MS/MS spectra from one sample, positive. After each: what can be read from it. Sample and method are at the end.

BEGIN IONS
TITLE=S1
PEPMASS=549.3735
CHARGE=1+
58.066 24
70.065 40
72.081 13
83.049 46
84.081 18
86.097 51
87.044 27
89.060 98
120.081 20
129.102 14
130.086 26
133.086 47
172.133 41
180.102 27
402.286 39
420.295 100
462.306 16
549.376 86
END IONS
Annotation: By mass alone: 133.086 C6H13O3+, 89.060 C4H9O2+, 86.097 C5H12N+. Candidate ion formulas, none certain: C27H53N2O9+ (score 0.49, explains 94%). Retention 3.3 min.

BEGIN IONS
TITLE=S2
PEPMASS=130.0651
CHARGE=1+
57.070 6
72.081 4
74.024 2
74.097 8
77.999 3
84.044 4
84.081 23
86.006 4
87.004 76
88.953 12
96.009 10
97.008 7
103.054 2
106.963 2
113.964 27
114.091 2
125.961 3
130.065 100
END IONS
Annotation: Ion formula probably C9H8N+. Possibly formed in the source. Some main peaks are unassigned, so the spectrum may be mixed. Retention 3.1 min.

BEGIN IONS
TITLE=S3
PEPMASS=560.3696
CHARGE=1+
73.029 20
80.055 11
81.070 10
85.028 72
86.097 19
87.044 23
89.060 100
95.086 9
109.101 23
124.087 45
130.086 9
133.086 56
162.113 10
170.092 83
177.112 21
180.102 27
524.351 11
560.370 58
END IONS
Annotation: By mass alone: 170.092 C7H12N3O2+, 89.060 C4H9O2+, 85.028 C4H5O2+. Retention 4.0 min.

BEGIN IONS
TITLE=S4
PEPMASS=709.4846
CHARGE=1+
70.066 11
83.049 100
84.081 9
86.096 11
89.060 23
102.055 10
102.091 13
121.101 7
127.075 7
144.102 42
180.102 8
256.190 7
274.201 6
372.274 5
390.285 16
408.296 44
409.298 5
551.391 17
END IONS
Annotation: By mass alone: 144.102 C7H14NO2+, 89.060 C4H9O2+, 83.049 C5H7O+. Candidate ion formulas, none certain: C35H69N2O12+ (score 0.21, explains 93%). Retention 3.2 min.

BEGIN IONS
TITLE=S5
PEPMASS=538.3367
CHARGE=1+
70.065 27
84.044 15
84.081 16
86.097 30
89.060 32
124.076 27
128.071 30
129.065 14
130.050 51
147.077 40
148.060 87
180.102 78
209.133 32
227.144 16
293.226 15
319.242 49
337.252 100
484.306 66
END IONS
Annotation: Neutral losses: 3 H2O to 484.306. Ion formula C29H48NO8+; adduct and structure open. Likely class: Steroids and steroid derivatives. Confidence 0.99. Retention 3.9 min.

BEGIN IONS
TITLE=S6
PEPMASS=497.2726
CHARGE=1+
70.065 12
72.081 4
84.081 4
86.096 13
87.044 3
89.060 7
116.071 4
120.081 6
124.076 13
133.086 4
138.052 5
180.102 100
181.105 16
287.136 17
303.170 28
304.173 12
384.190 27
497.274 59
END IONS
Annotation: C25H38N4NaO5+; most likely C25H38N4O5 as [M+Na]+. No structure assigned. Another ion of the same compound would help confirm this. Confidence 0.83. Retention 3.4 min.

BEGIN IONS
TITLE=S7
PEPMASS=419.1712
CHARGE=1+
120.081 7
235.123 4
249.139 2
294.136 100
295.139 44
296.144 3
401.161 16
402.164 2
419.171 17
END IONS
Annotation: Neutral losses: H2O to 401.161. Ion formula probably C23H23N4O4+. Confidence 0.72. Retention 3.6 min.
Possible structures for C23H22N4O4 [M+H]+ (probability): O=C(Nc1ccc(C2OCC(=O)N(Cc3ccccc3)C2CO)cc1)c1cnccn1, p=0.12 | other, p=0.88

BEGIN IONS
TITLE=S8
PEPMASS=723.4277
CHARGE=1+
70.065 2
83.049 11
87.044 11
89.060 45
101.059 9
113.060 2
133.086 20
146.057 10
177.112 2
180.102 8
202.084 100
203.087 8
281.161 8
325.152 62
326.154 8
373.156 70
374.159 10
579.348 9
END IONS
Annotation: By mass alone: 133.086 C6H13O3+, 89.060 C4H9O2+, 83.049 C5H7O+. Candidate ion formulas, none certain: C34H63N2O14+ (score 0.17, explains 94%). Retention 4.1 min.

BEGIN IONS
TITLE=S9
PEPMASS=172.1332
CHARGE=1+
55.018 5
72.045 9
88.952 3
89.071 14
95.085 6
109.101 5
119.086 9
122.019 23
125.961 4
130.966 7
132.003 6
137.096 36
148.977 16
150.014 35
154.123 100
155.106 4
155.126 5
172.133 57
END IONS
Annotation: Neutral losses: H2O to 154.123, H2O + NH3 to 137.096. [M+H]+ of C9H17NO2; probably gabapentin, NCC1(CC(=O)O)CCCCC1 or a near isomer. Likely class: Carboxylic acids and derivatives. Confidence 0.85. Retention 3.1 min.
Possible structures for C9H17NO2 [M+H]+ (probability): gabapentin, NCC1(CC(=O)O)CCCCC1, p=0.47 | other, p=0.53

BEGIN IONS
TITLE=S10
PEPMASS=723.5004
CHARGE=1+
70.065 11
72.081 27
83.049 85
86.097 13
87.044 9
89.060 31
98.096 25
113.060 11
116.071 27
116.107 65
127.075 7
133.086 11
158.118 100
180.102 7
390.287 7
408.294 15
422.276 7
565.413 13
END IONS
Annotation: By mass alone: 158.118 C8H16NO2+, 116.107 C6H14NO+, 83.049 C5H7O+. Retention 3.2 min.

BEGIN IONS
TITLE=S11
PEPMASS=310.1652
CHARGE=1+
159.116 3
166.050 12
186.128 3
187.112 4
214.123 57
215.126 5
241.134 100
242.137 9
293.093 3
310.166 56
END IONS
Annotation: Ion formula probably C17H20N5O+. Confidence 0.66. Retention 3.5 min.
Possible structures for C17H19N5O [M+H]+ (probability): CC(C)(C#N)c1cc(Cn2cncn2)cc(C(C)(C#N)CO)c1, p=0.13 | CC(C)(C#N)c1cc(Cn2cnnc2)cc(C(C)(C)C#N)c1O (in silico), p=0.04 | other, p=0.83

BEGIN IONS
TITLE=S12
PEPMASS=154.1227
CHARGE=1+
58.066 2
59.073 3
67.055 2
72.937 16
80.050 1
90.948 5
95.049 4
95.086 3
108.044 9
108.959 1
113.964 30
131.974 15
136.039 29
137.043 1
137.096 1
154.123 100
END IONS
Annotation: Neutral losses: C3H9N to 95.049. Ion formula probably C9H16NO+. Retention 3.9 min.

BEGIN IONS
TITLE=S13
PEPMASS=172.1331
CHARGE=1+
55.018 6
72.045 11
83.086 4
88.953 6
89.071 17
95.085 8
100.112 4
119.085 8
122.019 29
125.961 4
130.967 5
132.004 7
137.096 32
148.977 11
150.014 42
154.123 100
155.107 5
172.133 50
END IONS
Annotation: Neutral losses: H2O to 154.123, H2O + NH3 to 137.096. [M+H]+ of C9H17NO2; probably gabapentin, NCC1(CC(=O)O)CCCCC1 or a near isomer. Likely class: Carboxylic acids and derivatives. Confidence 0.85. Retention 4.1 min.
Possible structures for C9H17NO2 [M+H]+ (probability): gabapentin, NCC1(CC(=O)O)CCCCC1, p=0.47 | other, p=0.53

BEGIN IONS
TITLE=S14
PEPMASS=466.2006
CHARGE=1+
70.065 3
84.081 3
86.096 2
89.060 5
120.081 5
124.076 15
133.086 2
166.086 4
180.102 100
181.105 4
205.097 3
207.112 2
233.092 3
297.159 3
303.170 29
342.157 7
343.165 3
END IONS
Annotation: By mass alone: 124.076 C7H10NO+, 120.081 C8H10N+, 89.060 C4H9O2+. Candidate ion formulas, none certain: C22H32N3O6S+ (score 0.59, explains 97%). The first would be C22H31N3O6S as [M+H]+. Retention 3.7 min.

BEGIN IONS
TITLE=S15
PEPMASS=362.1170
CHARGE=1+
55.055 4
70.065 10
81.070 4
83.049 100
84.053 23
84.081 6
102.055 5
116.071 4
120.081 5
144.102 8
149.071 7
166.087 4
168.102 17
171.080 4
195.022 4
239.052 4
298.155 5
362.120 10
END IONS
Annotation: [M+H]+ of C17H19N3O4S, probably Omeprazole sulfone, COc1ccc2nc(S(=O)(=O)Cc3ncc(C)c(OC)c3C)[nH]c2c1. Likely class: Benzimidazoles. A better scan would help confirm this. Confidence 0.78. Retention 3.6 min.
Possible structures for C17H19N3O4S [M+H]+ (probability): Omeprazole sulfone, COc1ccc2nc(S(=O)(=O)Cc3ncc(C)c(OC)c3C)[nH]c2c1, p=0.78 | other, p=0.22

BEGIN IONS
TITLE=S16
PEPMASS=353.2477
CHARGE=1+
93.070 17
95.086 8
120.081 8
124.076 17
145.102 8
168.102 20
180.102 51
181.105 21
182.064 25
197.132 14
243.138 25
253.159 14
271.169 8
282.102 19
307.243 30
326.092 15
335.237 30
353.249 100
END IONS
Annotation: Neutral losses: H2O to 335.237, CH2O2 to 307.243. By mass alone: 124.076 C7H10NO+, 120.081 C8H10N+, 93.070 C7H9+. Retention 4.1 min.

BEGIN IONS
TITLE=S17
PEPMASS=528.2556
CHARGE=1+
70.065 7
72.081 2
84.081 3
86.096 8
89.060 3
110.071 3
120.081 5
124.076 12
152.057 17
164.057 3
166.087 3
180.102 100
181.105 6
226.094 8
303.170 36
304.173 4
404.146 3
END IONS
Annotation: By mass alone: 124.076 C7H10NO+, 86.096 C5H12N+, 70.065 C4H8N+. Retention 3.5 min.

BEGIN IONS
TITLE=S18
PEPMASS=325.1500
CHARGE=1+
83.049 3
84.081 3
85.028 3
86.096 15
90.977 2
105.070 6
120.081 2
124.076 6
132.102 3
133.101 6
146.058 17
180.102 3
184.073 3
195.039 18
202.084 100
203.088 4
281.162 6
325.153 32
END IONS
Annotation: By mass alone: 124.076 C7H10NO+, 105.070 C8H9+, 86.096 C5H12N+. Retention 3.5 min.

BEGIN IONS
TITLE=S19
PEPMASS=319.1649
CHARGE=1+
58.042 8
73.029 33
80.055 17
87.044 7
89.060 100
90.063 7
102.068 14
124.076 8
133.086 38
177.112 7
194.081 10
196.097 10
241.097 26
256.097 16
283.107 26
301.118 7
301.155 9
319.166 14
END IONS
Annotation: C17H23N2O4+; most likely C17H22N2O4 as [M+H]+. No structure assigned. Confidence 0.72. Retention 3.1 min.

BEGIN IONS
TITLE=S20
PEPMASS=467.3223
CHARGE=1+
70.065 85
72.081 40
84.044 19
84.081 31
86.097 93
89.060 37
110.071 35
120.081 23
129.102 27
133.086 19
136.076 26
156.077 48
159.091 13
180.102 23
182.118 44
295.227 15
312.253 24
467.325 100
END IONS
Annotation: By mass alone: 156.077 C6H10N3O2+, 86.097 C5H12N+, 70.065 C4H8N+. Candidate ion formulas, none certain: C24H43N4O5+ (score 0.64, explains 100%). The first would be C24H42N4O5 as [M+H]+. Retention 3.1 min.

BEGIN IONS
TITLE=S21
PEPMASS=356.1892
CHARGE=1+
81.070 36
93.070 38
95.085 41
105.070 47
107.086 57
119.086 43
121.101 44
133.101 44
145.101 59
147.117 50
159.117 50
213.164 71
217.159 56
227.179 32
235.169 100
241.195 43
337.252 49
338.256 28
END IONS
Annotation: By mass alone: 147.117 C11H15+, 145.101 C11H13+, 107.086 C8H11+. Candidate ion formulas, none certain: C18H30NO4S+ (score 0.47, explains 86%). Retention 4.0 min.

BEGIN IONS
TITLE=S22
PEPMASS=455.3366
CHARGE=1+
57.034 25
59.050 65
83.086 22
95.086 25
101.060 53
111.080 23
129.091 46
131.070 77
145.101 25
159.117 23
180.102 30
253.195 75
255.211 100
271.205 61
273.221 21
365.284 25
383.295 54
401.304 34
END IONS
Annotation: Neutral losses: 3 H2O to 401.304. By mass alone: 131.070 C6H11O3+, 101.060 C5H9O2+, 59.050 C3H7O+. Candidate ion formulas, none certain: C26H47O6+ (score 0.32, explains 67%). Retention 4.2 min.

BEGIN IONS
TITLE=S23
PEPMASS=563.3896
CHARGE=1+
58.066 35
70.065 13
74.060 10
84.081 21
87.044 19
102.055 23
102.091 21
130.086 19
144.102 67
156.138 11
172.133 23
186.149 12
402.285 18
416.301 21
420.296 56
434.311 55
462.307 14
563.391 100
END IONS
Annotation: C28H55N2O9+; most likely C28H54N2O9 as [M+H]+. No structure assigned. Confidence 0.71. Retention 3.3 min.

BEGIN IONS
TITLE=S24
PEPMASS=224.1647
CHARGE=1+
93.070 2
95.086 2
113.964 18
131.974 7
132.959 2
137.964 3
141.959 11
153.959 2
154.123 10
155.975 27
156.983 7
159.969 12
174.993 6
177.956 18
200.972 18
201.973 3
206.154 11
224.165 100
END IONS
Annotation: Neutral losses: H2O to 206.154. Ion formula probably C13H22NO2+. Retention 4.2 min.

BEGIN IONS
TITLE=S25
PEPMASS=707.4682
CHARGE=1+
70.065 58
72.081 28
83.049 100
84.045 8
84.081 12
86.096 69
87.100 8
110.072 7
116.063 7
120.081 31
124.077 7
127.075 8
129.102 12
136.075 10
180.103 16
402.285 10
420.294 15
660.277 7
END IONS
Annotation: By mass alone: 86.096 C5H12N+, 83.049 C5H7O+, 70.065 C4H8N+. Retention 3.3 min.

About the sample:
Organism: Homo sapiens
Mass spectrometer: Q Exactive
Study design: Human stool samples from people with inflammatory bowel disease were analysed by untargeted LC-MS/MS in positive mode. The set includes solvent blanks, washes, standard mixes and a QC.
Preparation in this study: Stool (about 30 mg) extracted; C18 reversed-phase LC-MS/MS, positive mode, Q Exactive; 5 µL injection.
Sample: material: feces; clinical group: inflammatory bowel disease; method: C18 reversed-phase, positive mode, Q Exactive
Dataset: SEED - Hyperbaric
